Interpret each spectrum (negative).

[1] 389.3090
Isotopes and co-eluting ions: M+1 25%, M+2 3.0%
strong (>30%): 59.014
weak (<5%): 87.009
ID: Ion formula probably C22H45O3S-. This scan alone may not settle the call. Confidence 0.71. Elutes at 17.9 min. Energy setting: 30.
Fragment ions: m/z 59.014 C2H3O2-; m/z 87.009 C3H3O3-

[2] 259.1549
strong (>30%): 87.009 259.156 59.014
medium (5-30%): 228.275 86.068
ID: C13H23O5-; most likely C13H24O5 as [M-H]-. No structure assigned. Confidence 0.74. The spectrum may be mixed. Elutes at 17.9 min. Energy setting: 30.
Fragment ions: m/z 59.014 C2H3O2-; m/z 87.009 C3H3O3-; m/z 259.156 precursor

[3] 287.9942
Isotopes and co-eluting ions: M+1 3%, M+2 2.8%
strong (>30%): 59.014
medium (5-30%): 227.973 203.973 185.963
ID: Mass differences fit C2H4O2 to 227.973. Ranked ion formulas (unconfirmed): C8H8N3O5P2- 0.70. The first would be C8H9N3O5P2 as [M-H]-. Assuming C8H8N3O5P2-: assigned ions: 227.973 C6H4N3O3P2-, 203.973 C4H4N3O3P2-, 59.014 C2H3O2-. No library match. Elutes at 17.9 min. Energy setting: 30.

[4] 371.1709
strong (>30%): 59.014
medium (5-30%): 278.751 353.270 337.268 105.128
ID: Ion formula probably C18H27O8-. Confidence 0.66. The spectrum may be mixed. Elutes at 17.9 min. Energy setting: 30.
Fragment ions: m/z 59.014 C2H3O2-

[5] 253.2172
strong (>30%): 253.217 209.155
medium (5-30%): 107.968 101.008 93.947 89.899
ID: Ion formula probably C16H29O2-. May be an in-source fragment. Confidence 0.89. The spectrum may be mixed. Elutes at 17.9 min. Energy setting: 30.
Fragment ions: m/z 209.155 C13H21O2- (loss of C3H8); m/z 253.217 precursor

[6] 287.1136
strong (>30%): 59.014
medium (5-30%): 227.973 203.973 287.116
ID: Ion formula probably C13H19O7-. Confidence 0.56. The spectrum may be mixed. Elutes at 17.9 min. Energy setting: 30.
Fragment ions: m/z 59.014 C2H3O2-; m/z 287.116 precursor

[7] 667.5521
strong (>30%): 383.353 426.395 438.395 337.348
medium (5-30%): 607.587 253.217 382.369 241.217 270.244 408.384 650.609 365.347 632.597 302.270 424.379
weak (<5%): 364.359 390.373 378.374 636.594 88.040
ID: Ranked ion formulas (unconfirmed): C41H71N4O3- 0.17. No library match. The spectrum may be mixed. Elutes at 17.9 min. Energy setting: 30.

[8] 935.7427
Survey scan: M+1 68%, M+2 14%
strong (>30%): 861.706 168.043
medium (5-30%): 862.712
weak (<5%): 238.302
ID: Ion formula probably C51H104N2O10P-. Confidence 0.71. Elutes at 17.9 min. Energy setting: 30.
Fragment ions: m/z 168.043 C4H11NO4P-; m/z 861.706 C48H98N2O8P- (loss of C3H6O2)

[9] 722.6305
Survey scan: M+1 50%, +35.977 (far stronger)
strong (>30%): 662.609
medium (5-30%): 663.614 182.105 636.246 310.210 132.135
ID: Tentatively the lipid Cer 42:2;O3 (C42H81NO4, [M+CH3COO]-). Confidence 0.69. Elutes at 17.9 min. Energy setting: 30.
Fragment ions: m/z 662.609 C42H80NO4- (loss of C2H4O2)

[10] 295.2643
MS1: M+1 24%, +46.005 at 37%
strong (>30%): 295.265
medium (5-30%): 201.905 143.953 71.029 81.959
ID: Ion formula C19H35O2-; adduct and structure open. May be an in-source fragment. Elutes at 17.9 min. Energy setting: 30.

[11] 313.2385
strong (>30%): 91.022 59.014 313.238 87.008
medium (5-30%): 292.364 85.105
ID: Ion formula C18H33O4-; adduct and structure open. This scan alone may not settle the call. The spectrum may be mixed. Elutes at 17.9 min. Energy setting: 30.

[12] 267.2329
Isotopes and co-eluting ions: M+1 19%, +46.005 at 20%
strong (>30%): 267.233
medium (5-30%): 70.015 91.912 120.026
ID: Ion formula probably C17H31O2-. This scan alone may not settle the call. Elutes at 17.9 min. Energy setting: 30.

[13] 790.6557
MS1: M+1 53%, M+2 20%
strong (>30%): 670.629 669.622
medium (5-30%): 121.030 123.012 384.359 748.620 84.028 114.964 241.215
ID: Ion formula probably C48H88NO7-. This scan alone may not settle the call. Elutes at 17.9 min. Energy setting: 30.

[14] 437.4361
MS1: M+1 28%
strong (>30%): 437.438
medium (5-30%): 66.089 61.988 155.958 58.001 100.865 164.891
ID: Ion formula probably C29H57O2-. This scan alone may not settle the call. Elutes at 17.9 min. Energy setting: 30.

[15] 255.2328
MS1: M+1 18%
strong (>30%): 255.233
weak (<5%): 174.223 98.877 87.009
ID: Ion formula probably C16H31O2-. This scan alone may not settle the call. Elutes at 17.9 min. Energy setting: 30.

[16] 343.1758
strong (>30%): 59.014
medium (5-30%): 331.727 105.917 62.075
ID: Ion formula probably C17H27O7-. Confidence 0.88. The spectrum may be mixed. Elutes at 17.9 min. Energy setting: 30.
Fragment ions: m/z 59.014 C2H3O2-

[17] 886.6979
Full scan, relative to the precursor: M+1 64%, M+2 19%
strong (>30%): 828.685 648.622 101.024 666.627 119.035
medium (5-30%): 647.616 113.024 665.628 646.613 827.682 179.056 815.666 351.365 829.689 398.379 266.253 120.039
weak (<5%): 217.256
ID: Ion formula probably C50H96NO11-. Elutes at 17.9 min. Energy setting: 30.

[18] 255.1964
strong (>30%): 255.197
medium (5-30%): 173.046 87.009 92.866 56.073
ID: Ion formula probably C15H27O3-. The spectrum may be mixed. Elutes at 17.9 min. Energy setting: 30.

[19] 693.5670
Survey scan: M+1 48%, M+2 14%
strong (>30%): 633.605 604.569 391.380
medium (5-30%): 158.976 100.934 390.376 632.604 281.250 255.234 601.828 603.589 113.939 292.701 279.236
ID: Ion formula probably C42H77O7-. Much of the strong signal is not assigned to this ion. Elutes at 17.9 min. Energy setting: 30.

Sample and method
Sample origin: Caenorhabditis elegans
MS platform: Thermo Orbitrap ID-X Tribrid
Genotype: wild type
Material: whole worms (day 1 adults)
Medium: NGM plates with OP50, 51 mM NaCl
Time: day 1 adult
Method: negative mode lipidomics, C18
Sample: sample source: C.Elegans tissue
Project: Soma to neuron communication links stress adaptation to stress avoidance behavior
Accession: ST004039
